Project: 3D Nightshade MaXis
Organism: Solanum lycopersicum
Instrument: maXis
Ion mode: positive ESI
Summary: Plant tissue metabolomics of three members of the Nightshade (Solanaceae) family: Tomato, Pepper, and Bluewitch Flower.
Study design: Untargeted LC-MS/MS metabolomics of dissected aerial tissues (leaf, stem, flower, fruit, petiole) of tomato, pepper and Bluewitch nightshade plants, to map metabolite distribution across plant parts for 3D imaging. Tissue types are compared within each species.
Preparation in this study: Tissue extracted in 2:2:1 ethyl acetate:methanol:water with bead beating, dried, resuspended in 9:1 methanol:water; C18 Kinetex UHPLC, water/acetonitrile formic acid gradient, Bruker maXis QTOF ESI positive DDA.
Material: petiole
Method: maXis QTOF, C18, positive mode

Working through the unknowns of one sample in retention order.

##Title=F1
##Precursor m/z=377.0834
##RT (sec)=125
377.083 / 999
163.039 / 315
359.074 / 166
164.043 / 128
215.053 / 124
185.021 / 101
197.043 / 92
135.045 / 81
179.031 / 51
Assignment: Tentatively Chlorogenic Acid, O=C(C=Cc1ccc(O)c(O)c1)OC1CC(O)(C(=O)O)CC(O)C1O (C16H18O9, [M+Na]+). (p = 0.55).
Ranked candidates for C16H18O9 [M+Na]+: Chlorogenic Acid, O=C(C=Cc1ccc(O)c(O)c1)OC1CC(O)(C(=O)O)CC(O)C1O, p=55% | Cryptochlorogenic acid, O=C(C=Cc1ccc(O)c(O)c1)OC1C(O)CC(O)(C(=O)O)CC1O, p=13% | 1-Caffeoylquinic acid, O=C(C=Cc1ccc(O)c(O)c1)OC1(C(=O)O)CC(O)C(O)C(O)C1, p=5% | none of these, p=27%
Annotated peaks: m/z 163.039 C9H7O3+ | m/z 179.031 C7H8NaO4+ (loss of C9H10O5) | m/z 185.021 C9H6NaO3+ (loss of C7H12O6) | m/z 359.074 C16H16NaO8+ (loss of H2O) | m/z 377.083 C16H18NaO9+ precursor

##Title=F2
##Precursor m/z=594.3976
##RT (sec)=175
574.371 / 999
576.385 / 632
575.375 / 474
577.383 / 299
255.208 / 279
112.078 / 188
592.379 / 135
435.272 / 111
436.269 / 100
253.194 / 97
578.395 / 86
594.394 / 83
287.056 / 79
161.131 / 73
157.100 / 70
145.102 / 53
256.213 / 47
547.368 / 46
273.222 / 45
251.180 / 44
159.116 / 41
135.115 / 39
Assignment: Tentative composition C33H56NO8+.

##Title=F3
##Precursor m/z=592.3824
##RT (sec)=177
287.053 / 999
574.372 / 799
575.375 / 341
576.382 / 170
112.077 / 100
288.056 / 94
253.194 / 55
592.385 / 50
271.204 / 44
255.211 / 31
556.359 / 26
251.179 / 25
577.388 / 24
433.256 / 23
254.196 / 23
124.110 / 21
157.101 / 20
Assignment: Tentative composition C33H54NO8+. (p = 0.76).
Ranked candidates for C33H53NO8 [M+H]+: Edpetiline, CC1CCC2N(C1)CC1C3CC4C(CC(=O)C5CC(OC6OC(CO)C(O)C(O)C6O)CCC54C)C3CCC1C2(C)O, p=11% | CC1CNC2C(C)C3C(CC4C5CC=C6CC(OC7OC(CO)C(O)C(O)C7O)CCC6(C)C5CCC43C)OC2(O)C1 (in silico), p=10% | none of these, p=79%
Annotated peaks: m/z 112.077 C6H10NO+ | m/z 253.194 C19H25+ | m/z 271.204 C19H27O+ | m/z 287.053 C15H11O6+ | m/z 574.372 C33H52NO7+ (loss of H2O) | m/z 592.385 C33H54NO8+ precursor

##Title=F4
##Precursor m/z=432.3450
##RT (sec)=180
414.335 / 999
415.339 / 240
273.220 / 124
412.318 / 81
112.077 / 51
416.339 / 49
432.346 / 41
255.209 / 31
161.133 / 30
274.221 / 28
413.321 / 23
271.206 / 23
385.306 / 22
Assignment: Tentatively CC1CNC2C(C)C3C(CC4C5CCC6CC(O)CCC6(C)C5CCC43C)OC2(O)C1 or a related isomer (C27H45NO3, [M+H]+). Likely class: Steroids and steroid derivatives. (p = 0.51).
Ranked candidates for C27H45NO3 [M+H]+: CC1CNC2C(C)C3C(CC4C5CCC6CC(O)CCC6(C)C5CCC43C)OC2(O)C1, p=35% | CC1CNC2(CC1O)OC1CC3C4CCC5CC(O)CCC5(C)C4CCC3(C)C1C2C, p=6% | Peimine, CC1CCC2N(C1)CC1C3CC4C(CC(O)C5CC(O)CCC54C)C3CCC1C2(C)O, p=3% | none of these, p=56%
Annotated peaks: m/z 112.077 C6H10NO+ | m/z 273.220 C19H29O+ (loss of C8H17NO2) | m/z 414.335 C27H44NO2+ (loss of H2O) | m/z 432.346 C27H46NO3+ precursor

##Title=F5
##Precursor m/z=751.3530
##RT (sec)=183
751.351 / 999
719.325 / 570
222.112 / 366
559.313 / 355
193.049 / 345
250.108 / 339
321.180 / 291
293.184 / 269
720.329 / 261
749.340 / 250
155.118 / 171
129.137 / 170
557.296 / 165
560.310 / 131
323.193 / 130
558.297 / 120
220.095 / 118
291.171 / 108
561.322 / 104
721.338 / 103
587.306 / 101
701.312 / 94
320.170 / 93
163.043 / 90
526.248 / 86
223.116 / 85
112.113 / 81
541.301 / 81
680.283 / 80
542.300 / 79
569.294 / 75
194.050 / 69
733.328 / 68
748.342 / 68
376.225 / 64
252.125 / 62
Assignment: Mass differences fit CH4O to 719.325. Small ions: 112.113 C7H14N+. No confident formula. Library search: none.

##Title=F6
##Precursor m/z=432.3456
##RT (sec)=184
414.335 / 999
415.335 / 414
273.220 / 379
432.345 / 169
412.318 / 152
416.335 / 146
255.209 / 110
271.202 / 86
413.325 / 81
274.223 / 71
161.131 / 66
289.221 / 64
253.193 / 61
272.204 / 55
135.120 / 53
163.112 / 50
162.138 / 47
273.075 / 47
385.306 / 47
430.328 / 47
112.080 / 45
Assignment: Ion C27H46NO3+, likely [M+H]+ of C27H45NO3; structure open. Likely class: Steroids and steroid derivatives. A better scan would help confirm this. (p = 0.92).
Ranked candidates for C27H45NO3 [M+H]+: CC1CCC2(NC1)OC1CC3C4C(O)CC5CC(O)CCC5(C)C4CCC3(C)C1C2C, p=7% | CC1CCC2(NC1)OC1CC3C4CCC5CC(O)CCC5(C)C4(O)CCC3(C)C1C2C, p=4% | none of these, p=89%
Annotated peaks: m/z 161.131 C12H17+ | m/z 163.112 C11H15O+ | m/z 255.209 C19H27+ (loss of C8H19NO3) | m/z 273.220 C19H29O+ (loss of C8H17NO2) | m/z 414.335 C27H44NO2+ (loss of H2O) | m/z 432.345 C27H46NO3+ precursor

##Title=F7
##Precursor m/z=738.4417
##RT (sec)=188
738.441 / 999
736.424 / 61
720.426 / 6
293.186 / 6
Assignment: Tentative composition C39H64NO12+. A better scan would help confirm this.

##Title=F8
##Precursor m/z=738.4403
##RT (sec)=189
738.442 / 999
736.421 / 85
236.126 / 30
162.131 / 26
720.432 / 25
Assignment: Tentative composition C39H64NO12+. A better scan would help confirm this.

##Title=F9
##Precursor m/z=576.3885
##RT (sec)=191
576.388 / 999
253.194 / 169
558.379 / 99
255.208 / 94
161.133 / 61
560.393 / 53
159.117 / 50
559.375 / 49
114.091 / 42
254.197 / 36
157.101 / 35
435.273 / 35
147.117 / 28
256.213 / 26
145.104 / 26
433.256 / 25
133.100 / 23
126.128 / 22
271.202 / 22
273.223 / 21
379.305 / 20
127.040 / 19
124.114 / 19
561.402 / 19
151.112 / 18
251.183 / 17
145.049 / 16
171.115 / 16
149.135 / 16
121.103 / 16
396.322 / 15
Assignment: Tentatively 3beta-{O-glucopyranosyloxy}-22alphaN-spirosol-5-ene, CC1CCC2(NC1)OC1CC3C4CC=C5CC(OC6OC(CO)C(O)C(O)C6O)CCC5(C)C4CCC3(C)C1C2C or a related isomer (C33H53NO7, [M+H]+). Likely class: Steroids and steroid derivatives. (p = 0.58).
Ranked candidates for C33H53NO7 [M+H]+: 3beta-{O-glucopyranosyloxy}-22alphaN-spirosol-5-ene, CC1CCC2(NC1)OC1CC3C4CC=C5CC(OC6OC(CO)C(O)C(O)C6O)CCC5(C)C4CCC3(C)C1C2C, p=58% | CC1CC(O)C2C(C)C3C(CC4C5CC=C6CC(OC7OC(CO)C(O)C(O)C7O)CCC6(C)C5CCC43C)N2C1, p=4% | none of these, p=38%
Annotated peaks: m/z 114.091 C6H12NO+ | m/z 126.128 C8H16N+ | m/z 127.040 C6H7O3+ | m/z 145.049 C6H9O4+ | m/z 147.117 C11H15+ | m/z 151.112 C10H15O+ | m/z 157.101 C12H13+ | m/z 159.117 C12H15+ | m/z 161.133 C12H17+ | m/z 171.115 C13H15+ | m/z 253.194 C19H25+ | m/z 273.223 C19H29O+ | m/z 379.305 C20H43O6+ (loss of C13H11NO) | m/z 433.256 C25H37O6+ (loss of C8H17NO) | m/z 435.273 C25H39O6+ (loss of C8H15NO) | m/z 558.379 C33H52NO6+ (loss of H2O) | m/z 576.388 C33H54NO7+ precursor

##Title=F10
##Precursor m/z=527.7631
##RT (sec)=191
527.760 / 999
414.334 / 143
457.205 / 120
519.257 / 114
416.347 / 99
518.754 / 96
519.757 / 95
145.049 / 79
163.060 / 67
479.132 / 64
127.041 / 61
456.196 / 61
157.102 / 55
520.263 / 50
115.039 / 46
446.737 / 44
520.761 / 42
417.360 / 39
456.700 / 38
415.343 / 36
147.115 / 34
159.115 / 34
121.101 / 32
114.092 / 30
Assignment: Small ions: 157.102 C12H13+, 115.039 C5H7O3+. No confident formula. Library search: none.

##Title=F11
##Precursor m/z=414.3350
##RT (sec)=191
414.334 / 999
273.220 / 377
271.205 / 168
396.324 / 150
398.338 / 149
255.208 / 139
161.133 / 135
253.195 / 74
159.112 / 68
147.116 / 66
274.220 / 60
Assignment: Tentatively Solasodine, CC1CCC2(NC1)OC1CC3C4CC=C5CC(O)CCC5(C)C4CCC3(C)C1C2C (C27H43NO2, [M+H]+). Likely class: Steroids and steroid derivatives. (p = 0.58).
Ranked candidates for C27H43NO2 [M+H]+: Solasodine, CC1CCC2(NC1)OC1CC3C4CC=C5CC(O)CCC5(C)C4CCC3(C)C1C2C, p=58% | CC1CCC2(NC1)OC1CC3C4CCC5CCC=C(O)C5(C)C4CCC3(C)C1C2C, p=3% | none of these, p=39%
Annotated peaks: m/z 147.116 C11H15+ | m/z 161.133 C12H17+ | m/z 253.195 C19H25+ (loss of C8H19NO2) | m/z 271.205 C19H27O+ (loss of C8H17NO) | m/z 273.220 C19H29O+ (loss of C8H15NO) | m/z 396.324 C27H42NO+ (loss of H2O) | m/z 414.334 C27H44NO2+ precursor

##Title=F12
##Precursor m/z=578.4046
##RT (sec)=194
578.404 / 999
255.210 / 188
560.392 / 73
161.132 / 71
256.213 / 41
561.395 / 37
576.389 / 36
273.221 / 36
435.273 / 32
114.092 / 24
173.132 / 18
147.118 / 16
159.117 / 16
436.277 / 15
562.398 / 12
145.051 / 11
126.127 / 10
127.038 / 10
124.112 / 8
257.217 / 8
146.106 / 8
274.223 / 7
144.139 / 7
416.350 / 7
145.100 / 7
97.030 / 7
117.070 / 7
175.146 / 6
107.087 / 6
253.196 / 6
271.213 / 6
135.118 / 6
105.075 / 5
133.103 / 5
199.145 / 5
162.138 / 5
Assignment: [M+H]+ of C33H55NO7; probably CC1CCC2(NC1)OC1CC3C4CCC5CC(OC6OC(CO)C(O)C(O)C6O)CCC5(C)C4CCC3(C)C1C2C or a near isomer. (p = 0.70).
Ranked candidates for C33H55NO7 [M+H]+: CC1CCC2(NC1)OC1CC3C4CCC5CC(OC6OC(CO)C(O)C(O)C6O)CCC5(C)C4CCC3(C)C1C2C, p=70% | none of these, p=30%
Annotated peaks: m/z 114.092 C6H12NO+ | m/z 124.112 C8H14N+ | m/z 126.127 C8H16N+ | m/z 127.038 C6H7O3+ | m/z 145.051 C6H9O4+ | m/z 159.117 C12H15+ | m/z 161.132 C12H17+ | m/z 173.132 C13H17+ | m/z 255.210 C19H27+ | m/z 273.221 C19H29O+ | m/z 435.273 C25H39O6+ (loss of C8H17NO) | m/z 560.392 C33H54NO6+ (loss of H2O) | m/z 578.404 C33H56NO7+ precursor

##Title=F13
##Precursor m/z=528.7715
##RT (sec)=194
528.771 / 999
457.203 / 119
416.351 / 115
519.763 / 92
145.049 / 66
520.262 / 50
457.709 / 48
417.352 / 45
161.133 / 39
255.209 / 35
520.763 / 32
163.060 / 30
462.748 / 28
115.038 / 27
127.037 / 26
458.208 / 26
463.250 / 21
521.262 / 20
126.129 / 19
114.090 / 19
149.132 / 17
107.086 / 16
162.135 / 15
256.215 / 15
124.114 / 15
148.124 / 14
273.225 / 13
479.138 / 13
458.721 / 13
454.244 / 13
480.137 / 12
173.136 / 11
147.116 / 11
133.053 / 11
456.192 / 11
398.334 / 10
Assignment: Small ions: 161.133 C12H17+, 126.129 C8H16N+, 107.086 C8H11+. No confident formula. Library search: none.

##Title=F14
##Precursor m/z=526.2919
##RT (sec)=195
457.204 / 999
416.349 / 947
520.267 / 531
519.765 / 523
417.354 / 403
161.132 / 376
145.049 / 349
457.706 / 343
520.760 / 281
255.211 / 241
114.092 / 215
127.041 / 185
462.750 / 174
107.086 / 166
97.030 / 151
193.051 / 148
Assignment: Small ions: 161.132 C12H17+, 114.092 C6H12NO+, 107.086 C8H11+. No confident formula. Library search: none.

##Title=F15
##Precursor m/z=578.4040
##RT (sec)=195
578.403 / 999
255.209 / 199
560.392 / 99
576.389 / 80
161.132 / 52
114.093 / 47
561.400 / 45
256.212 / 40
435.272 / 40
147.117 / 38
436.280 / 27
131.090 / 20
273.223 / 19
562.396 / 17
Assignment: Tentatively CC1CCC2(NC1)OC1CC3C4CCC5CC(OC6OC(CO)C(O)C(O)C6O)CCC5(C)C4CCC3(C)C1C2C or a related isomer (C33H55NO7, [M+H]+). Likely class: Steroids and steroid derivatives. (p = 0.70).
Ranked candidates for C33H55NO7 [M+H]+: CC1CCC2(NC1)OC1CC3C4CCC5CC(OC6OC(CO)C(O)C(O)C6O)CCC5(C)C4CCC3(C)C1C2C, p=70% | none of these, p=30%
Annotated peaks: m/z 147.117 C11H15+ | m/z 161.132 C12H17+ | m/z 255.209 C19H27+ | m/z 273.223 C19H29O+ | m/z 435.272 C25H39O6+ (loss of C8H17NO) | m/z 560.392 C33H54NO6+ (loss of H2O) | m/z 578.403 C33H56NO7+ precursor

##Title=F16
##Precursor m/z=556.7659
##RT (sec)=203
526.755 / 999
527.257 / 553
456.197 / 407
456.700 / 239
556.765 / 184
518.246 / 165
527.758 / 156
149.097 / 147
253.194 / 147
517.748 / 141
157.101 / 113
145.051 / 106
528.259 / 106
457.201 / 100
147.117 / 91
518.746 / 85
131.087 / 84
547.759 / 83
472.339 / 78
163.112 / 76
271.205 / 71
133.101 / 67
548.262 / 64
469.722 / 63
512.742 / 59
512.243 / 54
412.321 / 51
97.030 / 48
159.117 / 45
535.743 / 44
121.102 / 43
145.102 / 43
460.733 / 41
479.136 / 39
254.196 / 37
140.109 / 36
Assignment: Mass differences fit CH2O to 526.755. Small ions: 157.101 C12H13+, 147.117 C11H15+, 133.101 C10H13+. No confident formula. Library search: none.
